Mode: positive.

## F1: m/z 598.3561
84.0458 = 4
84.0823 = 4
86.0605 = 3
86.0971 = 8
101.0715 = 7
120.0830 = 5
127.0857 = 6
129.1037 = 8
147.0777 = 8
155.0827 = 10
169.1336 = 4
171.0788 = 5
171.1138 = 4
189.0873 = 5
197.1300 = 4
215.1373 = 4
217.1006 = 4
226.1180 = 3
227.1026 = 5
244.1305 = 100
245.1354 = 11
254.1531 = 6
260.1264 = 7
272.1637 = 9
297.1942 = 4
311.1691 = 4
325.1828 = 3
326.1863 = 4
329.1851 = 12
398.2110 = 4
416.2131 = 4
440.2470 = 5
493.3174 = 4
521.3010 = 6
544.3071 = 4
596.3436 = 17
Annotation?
Best ion formula, uncertain: C27H48N7O8+. This ion alone may not settle the call. Observed at 2.4 min.
Peak formulas, by exact mass: m/z 521.3010 C26H41N4O7+; m/z 493.3174 C24H41N6O5+; m/z 197.1300 C10H17N2O2+; m/z 189.0873 C7H13N2O4+; m/z 171.1138 C8H15N2O2+; m/z 171.0788 C7H11N2O3+; m/z 169.1336 C9H17N2O+; m/z 155.0827 C7H11N2O2+; m/z 147.0777 C5H11N2O3+; m/z 129.1037 C6H13N2O+; m/z 120.0830 C8H10N+; m/z 101.0715 C4H9N2O+; m/z 86.0971 C5H12N+

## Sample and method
Sample origin: Prevotella sp. oral taxon 472
Instrument: maXis
Medium: fecal culture medium with bile salts
Extract: methanol
Material: bacterial culture
Strain: Prevotella sp. F0295
Time: 72 h anaerobic incubation
Method: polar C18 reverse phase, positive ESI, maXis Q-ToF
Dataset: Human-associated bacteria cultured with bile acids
